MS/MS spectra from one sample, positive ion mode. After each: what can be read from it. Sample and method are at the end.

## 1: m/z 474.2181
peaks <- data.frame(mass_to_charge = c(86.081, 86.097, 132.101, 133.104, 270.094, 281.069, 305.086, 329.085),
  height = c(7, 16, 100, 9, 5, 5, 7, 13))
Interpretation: Tentative composition C18H36NO13+. This ion alone may not settle the call. Confidence 0.77. Eluted at 0.4 min.
Annotated peaks: m/z 86.097 C5H12N+; m/z 132.101 C6H14NO2+

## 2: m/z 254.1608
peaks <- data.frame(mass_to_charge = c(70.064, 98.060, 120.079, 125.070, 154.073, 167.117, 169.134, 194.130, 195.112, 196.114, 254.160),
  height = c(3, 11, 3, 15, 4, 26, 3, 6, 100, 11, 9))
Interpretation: [M+H]+ of C11H19N5O2; a weak lead is Verpacamide A, NC(N)=NCCCC1NC(=O)C2CCCN2C1=O or something close to it. Confidence 0.68. Eluted at 0.5 min.
Annotated peaks: m/z 98.060 C5H8NO+; m/z 125.070 C6H9N2O+; m/z 167.117 C9H15N2O+ (C2H5N3O lost); m/z 195.112 C10H15N2O2+ (CH5N3 lost); m/z 254.160 C11H20N5O2+ precursor
Structure candidates for C11H19N5O2 [M+H]+, most likely first: Verpacamide A, NC(N)=NCCCC1NC(=O)C2CCCN2C1=O 0.68; something else 0.32

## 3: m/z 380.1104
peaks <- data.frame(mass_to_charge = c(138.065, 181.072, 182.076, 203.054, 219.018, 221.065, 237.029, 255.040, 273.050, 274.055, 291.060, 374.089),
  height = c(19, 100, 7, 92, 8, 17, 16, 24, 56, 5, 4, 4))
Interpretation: Fragments with one fitting formula: 138.065 C6H8N3O+. Candidate ion formulas, none certain: C17H14N7O4+ 0.14. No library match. Eluted at 0.7 min.

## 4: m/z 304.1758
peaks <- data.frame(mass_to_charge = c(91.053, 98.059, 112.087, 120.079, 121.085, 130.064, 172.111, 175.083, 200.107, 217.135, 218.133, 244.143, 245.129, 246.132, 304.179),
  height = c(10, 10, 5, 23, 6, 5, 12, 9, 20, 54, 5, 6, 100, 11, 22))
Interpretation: Tentative composition C15H22N5O2+. A better scan would help confirm this. Eluted at 1.0 min.

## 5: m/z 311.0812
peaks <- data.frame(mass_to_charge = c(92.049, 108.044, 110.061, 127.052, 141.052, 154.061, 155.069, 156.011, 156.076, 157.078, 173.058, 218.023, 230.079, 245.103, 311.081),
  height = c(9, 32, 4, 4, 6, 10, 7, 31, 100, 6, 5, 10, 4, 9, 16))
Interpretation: [M+H]+ of C12H14N4O4S, probably Sulfadimethoxine, COc1cc(NS(=O)(=O)c2ccc(N)cc2)nc(OC)n1. Likely class: Benzene and substituted derivatives. Confidence 0.79. Eluted at 4.4 min.
Annotated peaks: m/z 92.049 C6H6N+; m/z 108.044 C6H6NO+; m/z 154.061 C6H8N3O2+; m/z 155.069 C8H11O3+; m/z 156.011 C6H6NO2S+; m/z 156.076 C6H10N3O2+; m/z 245.103 C12H13N4O2+ (H2O2S lost); m/z 311.081 C12H15N4O4S+ precursor
Structure candidates for C12H14N4O4S [M+H]+, most likely first: Sulfadimethoxine, COc1cc(NS(=O)(=O)c2ccc(N)cc2)nc(OC)n1 0.79; sulphamoprine, COc1cc(OC)nc(NS(=O)(=O)c2ccc(N)cc2)n1 0.09; Sulfadoxine, COc1ncnc(NS(=O)(=O)c2ccc(N)cc2)c1OC 0.05; something else 0.07

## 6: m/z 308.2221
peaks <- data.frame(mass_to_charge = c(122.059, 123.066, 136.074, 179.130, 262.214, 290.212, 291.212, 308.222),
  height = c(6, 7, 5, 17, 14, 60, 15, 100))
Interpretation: Ion formula C18H30NO3+; adduct and structure open. A better scan would help confirm this. Eluted at 4.7 min.

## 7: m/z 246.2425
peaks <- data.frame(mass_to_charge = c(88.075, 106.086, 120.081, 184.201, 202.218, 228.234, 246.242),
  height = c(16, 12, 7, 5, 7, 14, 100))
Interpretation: Ion formula C14H32NO2+; adduct and structure open. Eluted at 5.1 min.

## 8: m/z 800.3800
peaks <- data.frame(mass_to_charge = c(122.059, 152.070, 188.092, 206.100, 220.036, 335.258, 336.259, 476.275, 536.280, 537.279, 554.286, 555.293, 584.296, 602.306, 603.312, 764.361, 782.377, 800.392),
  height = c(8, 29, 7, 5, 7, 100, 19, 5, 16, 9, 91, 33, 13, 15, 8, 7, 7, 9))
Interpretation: Fragments with one fitting formula: 152.070 C8H10NO2+, 122.059 C7H8NO+. No confident formula. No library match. Eluted at 6.2 min.

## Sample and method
Source given for the study: food metagenome
MS platform: maXis
Preparation in this study: Ethanol extraction of food; C18 reversed-phase UHPLC, Bruker maXis Impact QTOF, positive polarity LC-MS/MS.
Sample: material: MILKY_WAY_Bar; extract: ethanol; method: C18 RP-UHPLC, positive mode, maXis Impact
Project: GFOP - Food - Plate23 candy complex
Tags: Global FoodOmics, GFOP, food, candy, complex foods, metabolome
Accession: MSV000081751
